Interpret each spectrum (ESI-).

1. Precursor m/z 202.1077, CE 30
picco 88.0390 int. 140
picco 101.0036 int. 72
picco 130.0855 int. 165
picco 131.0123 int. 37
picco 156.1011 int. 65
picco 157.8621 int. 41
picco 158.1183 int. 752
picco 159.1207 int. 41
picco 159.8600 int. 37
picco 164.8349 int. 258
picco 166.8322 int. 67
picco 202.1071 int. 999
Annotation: Composition C9H16NO4-; not identified further. Retention time: 3.4 min.

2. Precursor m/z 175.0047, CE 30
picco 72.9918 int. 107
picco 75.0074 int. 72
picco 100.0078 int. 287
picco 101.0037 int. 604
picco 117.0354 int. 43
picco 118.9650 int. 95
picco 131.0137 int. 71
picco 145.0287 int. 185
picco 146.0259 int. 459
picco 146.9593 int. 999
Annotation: Precursor loses C2H2O3 to 101.0037. No confident formula. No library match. Retention time: 3.4 min.

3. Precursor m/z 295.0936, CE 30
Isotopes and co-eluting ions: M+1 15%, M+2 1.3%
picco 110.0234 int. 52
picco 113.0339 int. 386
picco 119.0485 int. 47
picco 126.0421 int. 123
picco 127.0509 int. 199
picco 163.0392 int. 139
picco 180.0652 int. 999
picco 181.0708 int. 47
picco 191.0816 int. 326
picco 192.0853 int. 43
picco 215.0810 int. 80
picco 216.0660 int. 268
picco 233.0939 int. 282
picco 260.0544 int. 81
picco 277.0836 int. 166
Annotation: [M-H]- of C13H16N2O6; probably Aspartyltyrosine, NC(CC(=O)O)C(=O)NC(Cc1ccc(O)cc1)C(=O)O or a near isomer. Estimated probability 0.74. Retention time: 3.4 min.
Assigned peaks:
  m/z 110.0234 C5H4NO2-
  m/z 113.0339 C4H5N2O2-
  m/z 119.0485 C8H7O-
  m/z 126.0421 C5H6N2O2-•
  m/z 127.0509 C5H7N2O2-
  m/z 163.0392 C9H7O3-
  m/z 180.0652 C9H10NO3-
  m/z 191.0816 C10H11N2O2-
  m/z 215.0810 C12H11N2O2- (CH4O4 lost)
  m/z 260.0544 C13H10NO5- (H2O + NH3 lost)
Structure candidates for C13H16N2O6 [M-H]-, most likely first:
  Aspartyltyrosine, NC(CC(=O)O)C(=O)NC(Cc1ccc(O)cc1)C(=O)O 74%
  not listed 26%

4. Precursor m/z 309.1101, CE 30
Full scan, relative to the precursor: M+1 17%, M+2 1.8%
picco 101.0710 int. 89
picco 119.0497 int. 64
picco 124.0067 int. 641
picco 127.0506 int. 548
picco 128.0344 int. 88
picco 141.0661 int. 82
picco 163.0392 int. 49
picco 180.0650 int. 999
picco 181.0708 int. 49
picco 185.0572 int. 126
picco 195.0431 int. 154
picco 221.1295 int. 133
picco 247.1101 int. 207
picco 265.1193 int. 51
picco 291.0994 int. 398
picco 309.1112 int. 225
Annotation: [M-H]- of C14H18N2O6; probably alpha-Glutamyl-Tyrosine, NC(CCC(=O)O)C(=O)NC(Cc1ccc(O)cc1)C(=O)O or a near isomer. Estimated probability 0.75. Retention time: 3.4 min.
Assigned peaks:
  m/z 101.0710 C4H9N2O-
  m/z 119.0497 C8H7O-
  m/z 127.0506 C5H7N2O2-
  m/z 128.0344 C5H6NO3-
  m/z 141.0661 C6H9N2O2-
  m/z 163.0392 C9H7O3-
  m/z 180.0650 C9H10NO3-
  m/z 195.0431 C13H7O2-
Structure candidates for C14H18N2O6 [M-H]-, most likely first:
  alpha-Glutamyl-Tyrosine, NC(CCC(=O)O)C(=O)NC(Cc1ccc(O)cc1)C(=O)O 75%
  not listed 25%

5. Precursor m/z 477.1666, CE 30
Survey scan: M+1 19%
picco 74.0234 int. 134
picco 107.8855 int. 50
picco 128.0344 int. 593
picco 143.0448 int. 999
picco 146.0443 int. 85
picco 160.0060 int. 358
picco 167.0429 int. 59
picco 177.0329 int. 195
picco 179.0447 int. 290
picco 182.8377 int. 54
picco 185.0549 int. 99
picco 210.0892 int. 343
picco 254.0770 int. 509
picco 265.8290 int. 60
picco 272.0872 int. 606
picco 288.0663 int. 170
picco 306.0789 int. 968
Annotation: No confident formula. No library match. Retention time: 3.4 min.

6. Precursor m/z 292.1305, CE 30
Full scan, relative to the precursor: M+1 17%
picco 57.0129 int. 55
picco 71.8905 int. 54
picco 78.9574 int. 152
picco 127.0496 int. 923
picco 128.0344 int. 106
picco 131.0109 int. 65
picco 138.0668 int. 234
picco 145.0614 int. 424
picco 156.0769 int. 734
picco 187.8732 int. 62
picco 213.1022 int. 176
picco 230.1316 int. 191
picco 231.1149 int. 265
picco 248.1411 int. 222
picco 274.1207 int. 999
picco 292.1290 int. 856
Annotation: No confident formula. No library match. Retention time: 3.5 min.

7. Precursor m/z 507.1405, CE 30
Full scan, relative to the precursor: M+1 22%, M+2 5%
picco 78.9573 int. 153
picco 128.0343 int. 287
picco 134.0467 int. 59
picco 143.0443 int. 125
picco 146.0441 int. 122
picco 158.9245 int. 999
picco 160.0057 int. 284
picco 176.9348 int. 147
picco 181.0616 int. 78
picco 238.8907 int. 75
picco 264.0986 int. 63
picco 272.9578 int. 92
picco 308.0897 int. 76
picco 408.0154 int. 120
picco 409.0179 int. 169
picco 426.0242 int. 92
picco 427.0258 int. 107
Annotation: No confident formula. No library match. Retention time: 3.5 min.

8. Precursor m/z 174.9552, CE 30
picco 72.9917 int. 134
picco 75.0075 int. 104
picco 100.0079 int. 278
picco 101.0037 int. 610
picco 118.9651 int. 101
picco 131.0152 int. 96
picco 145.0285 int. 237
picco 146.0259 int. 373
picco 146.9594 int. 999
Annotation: Precursor loses CO to 146.9594. No confident formula. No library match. Retention time: 3.6 min.

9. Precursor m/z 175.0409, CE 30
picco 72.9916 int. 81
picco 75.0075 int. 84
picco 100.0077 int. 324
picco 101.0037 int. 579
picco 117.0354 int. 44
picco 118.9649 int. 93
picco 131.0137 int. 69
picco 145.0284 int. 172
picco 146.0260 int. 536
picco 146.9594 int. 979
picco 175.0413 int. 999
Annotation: Precursor loses CH2O to 145.0284, C2H5NO2 to 100.0077. No confident formula. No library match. Retention time: 3.6 min.

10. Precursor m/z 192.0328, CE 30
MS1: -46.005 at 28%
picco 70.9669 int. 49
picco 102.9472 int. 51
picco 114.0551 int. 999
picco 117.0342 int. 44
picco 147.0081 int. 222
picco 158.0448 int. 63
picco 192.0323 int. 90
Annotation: No confident formula. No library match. Retention time: 3.7 min.

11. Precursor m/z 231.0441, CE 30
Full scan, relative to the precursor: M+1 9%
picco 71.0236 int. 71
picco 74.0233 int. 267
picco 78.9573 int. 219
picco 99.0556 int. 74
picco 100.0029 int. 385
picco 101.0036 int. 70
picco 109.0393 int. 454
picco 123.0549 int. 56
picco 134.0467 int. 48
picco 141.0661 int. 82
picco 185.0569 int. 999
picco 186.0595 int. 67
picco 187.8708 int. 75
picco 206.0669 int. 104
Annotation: Composition C8H11N2O4S-; not identified further. This scan alone may not settle the call. Retention time: 3.7 min.

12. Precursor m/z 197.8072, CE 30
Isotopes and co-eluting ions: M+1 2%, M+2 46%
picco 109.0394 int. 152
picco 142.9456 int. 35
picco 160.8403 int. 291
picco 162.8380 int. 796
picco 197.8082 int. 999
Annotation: Reads as inorganic or metal-containing ion. Estimated probability 0.80. Retention time: 3.7 min.

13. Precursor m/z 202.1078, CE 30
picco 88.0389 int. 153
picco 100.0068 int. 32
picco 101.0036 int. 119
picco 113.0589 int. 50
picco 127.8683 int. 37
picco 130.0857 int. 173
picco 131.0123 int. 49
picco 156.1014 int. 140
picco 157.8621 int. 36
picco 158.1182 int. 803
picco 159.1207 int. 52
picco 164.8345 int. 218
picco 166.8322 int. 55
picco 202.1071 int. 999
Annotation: Composition C9H16NO4-; not identified further. Retention time: 3.7 min.

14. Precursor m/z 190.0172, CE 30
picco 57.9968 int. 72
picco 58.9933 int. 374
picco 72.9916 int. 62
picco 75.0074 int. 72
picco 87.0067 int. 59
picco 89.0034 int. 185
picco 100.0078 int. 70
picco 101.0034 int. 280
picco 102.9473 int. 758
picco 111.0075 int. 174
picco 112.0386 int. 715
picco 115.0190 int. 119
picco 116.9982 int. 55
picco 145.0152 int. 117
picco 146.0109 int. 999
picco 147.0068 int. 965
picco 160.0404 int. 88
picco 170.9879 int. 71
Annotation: No confident formula. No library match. Retention time: 3.7 min.

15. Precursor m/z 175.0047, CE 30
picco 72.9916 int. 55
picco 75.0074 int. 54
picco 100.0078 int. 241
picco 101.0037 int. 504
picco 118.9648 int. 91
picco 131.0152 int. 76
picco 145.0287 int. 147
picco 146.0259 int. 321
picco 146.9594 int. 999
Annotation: Precursor loses C2H2O3 to 101.0037. No confident formula. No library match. Retention time: 3.8 min.

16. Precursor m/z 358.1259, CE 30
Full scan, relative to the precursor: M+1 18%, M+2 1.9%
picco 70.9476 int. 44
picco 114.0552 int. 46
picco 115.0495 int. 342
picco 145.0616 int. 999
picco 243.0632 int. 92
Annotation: Likely formula C14H21N3O8 ([M-H]-, ion C14H20N3O8-). Retention time: 3.8 min.

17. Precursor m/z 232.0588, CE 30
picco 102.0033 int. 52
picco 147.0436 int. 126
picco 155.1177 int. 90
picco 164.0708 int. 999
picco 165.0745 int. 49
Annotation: [M-H+HCOONa]- of C9H11NO2, probably Phenylalanine, NC(Cc1ccccc1)C(=O)O. Another ion of the same compound would help confirm this. Estimated probability 0.88. Retention time: 3.8 min.
Assigned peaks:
  m/z 147.0436 C9H7O2- from *C(Cc1ccccc1)C(=O)O
  m/z 164.0708 C9H10NO2- (CHNaO2 lost)

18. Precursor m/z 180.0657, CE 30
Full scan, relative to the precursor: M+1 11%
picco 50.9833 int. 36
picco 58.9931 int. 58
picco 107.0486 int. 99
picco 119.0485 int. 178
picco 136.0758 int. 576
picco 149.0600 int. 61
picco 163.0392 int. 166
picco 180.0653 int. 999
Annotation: Likely formula C9H11NO3 ([M-H]-, ion C9H10NO3-). Estimated probability 0.87. Retention time: 3.8 min.
Assigned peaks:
  m/z 107.0486 C7H7O- (C2H3NO2 lost)
  m/z 119.0485 C8H7O- (CH3NO2 lost)
  m/z 136.0758 C8H10NO- (CO2 lost)
  m/z 163.0392 C9H7O3- (NH3 lost)
  m/z 180.0653 C9H10NO3- precursor

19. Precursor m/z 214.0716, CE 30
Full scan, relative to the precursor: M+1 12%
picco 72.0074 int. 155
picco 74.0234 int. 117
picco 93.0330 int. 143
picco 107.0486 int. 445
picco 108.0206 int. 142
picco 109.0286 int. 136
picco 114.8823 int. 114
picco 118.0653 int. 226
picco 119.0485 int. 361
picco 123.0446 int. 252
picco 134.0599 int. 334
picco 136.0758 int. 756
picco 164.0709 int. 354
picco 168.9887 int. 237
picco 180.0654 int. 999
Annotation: Ranked ion formulas (unconfirmed): C9H12NO5- (68% of fragment height). If right, neutral C9H13NO5, [M-H]-. Under C9H12NO5-: peaks explained: 136.0758 C8H10NO-, 134.0599 C8H8NO-, 123.0446 C7H7O2-, 119.0485 C8H7O-, 118.0653 C8H8N-, 109.0286 C6H5O2-, 107.0486 C7H7O-, 93.0330 C6H5O-, 74.0234 C2H4NO2-. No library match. Retention time: 3.8 min.

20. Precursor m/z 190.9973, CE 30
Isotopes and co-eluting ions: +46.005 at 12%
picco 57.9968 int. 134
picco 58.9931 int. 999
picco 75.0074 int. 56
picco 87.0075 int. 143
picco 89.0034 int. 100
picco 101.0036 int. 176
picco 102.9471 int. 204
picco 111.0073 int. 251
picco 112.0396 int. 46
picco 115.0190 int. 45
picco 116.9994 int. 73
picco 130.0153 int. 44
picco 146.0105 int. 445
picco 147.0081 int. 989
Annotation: No confident formula. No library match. Retention time: 3.9 min.

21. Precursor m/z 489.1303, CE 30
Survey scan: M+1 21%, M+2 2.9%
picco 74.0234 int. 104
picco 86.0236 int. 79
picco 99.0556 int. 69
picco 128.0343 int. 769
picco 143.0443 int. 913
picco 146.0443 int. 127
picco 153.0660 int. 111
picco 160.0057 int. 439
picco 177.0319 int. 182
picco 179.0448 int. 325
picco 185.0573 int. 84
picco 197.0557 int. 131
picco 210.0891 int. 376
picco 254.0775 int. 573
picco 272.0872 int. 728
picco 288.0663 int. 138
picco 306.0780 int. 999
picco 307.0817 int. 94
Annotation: Ranked ion formulas (unconfirmed): C18H25N4O10S- (100% of fragment height). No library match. Retention time: 3.9 min.

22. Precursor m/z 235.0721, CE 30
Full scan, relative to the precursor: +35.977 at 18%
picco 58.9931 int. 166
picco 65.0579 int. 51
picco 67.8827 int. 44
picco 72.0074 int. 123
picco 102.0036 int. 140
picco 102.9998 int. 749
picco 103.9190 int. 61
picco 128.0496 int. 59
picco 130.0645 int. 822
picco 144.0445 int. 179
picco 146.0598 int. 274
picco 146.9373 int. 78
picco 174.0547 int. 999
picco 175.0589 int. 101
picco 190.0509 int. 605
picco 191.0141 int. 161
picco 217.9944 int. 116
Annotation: No confident formula. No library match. Retention time: 3.9 min.

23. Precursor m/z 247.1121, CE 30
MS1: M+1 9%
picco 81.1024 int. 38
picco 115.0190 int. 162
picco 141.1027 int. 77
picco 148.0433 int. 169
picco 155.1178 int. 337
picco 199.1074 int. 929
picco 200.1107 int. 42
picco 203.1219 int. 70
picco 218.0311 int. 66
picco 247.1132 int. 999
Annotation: Precursor loses CH4S to 199.1074. Ranked ion formulas (unconfirmed): C10H19N2O3S- (51% of fragment height). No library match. Retention time: 4.0 min.

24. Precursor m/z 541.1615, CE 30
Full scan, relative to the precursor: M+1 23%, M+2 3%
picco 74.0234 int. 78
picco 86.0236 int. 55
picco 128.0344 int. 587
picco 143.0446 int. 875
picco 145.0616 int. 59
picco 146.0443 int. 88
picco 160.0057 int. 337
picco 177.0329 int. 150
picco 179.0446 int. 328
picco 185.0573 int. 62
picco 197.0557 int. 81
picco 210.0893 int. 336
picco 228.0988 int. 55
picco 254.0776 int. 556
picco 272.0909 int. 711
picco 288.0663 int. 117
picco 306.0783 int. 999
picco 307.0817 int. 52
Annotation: Likely formula C22H30N4O10S ([M-H]-, ion C22H29N4O10S-). Estimated probability 0.82. Retention time: 4.1 min.
Assigned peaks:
  m/z 74.0234 C2H4NO2-
  m/z 86.0236 C3H4NO2-
  m/z 128.0344 C5H6NO3-
  m/z 143.0446 C5H7N2O3-
  m/z 146.0443 C5H8NO4-
  m/z 160.0057 C5H6NO3S-
  m/z 179.0446 C8H7N2O3-
  m/z 197.0557 C8H9N2O4-
  m/z 210.0893 C6H16N3O3S-
  m/z 272.0909 C15H14NO4-
  m/z 306.0783 C15H16NO4S-

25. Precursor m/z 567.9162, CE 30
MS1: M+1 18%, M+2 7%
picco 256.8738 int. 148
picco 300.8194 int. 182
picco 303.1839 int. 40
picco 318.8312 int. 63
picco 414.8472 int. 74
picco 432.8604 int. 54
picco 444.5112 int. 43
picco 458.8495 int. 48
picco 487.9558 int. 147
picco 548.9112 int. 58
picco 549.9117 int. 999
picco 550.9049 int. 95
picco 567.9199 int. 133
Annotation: Reads as inorganic or metal-containing ion. Estimated probability 0.80. Retention time: 4.1 min.

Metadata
Source: Homo sapiens
MS platform: Agilent 6545 QTOF
Preparation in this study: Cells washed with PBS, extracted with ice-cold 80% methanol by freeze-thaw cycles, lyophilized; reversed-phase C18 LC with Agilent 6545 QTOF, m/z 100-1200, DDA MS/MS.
Material: breast cancer cells
Strain: MDA-MB-231
Genotype: control (empty vector)
Extract: 80% methanol
Run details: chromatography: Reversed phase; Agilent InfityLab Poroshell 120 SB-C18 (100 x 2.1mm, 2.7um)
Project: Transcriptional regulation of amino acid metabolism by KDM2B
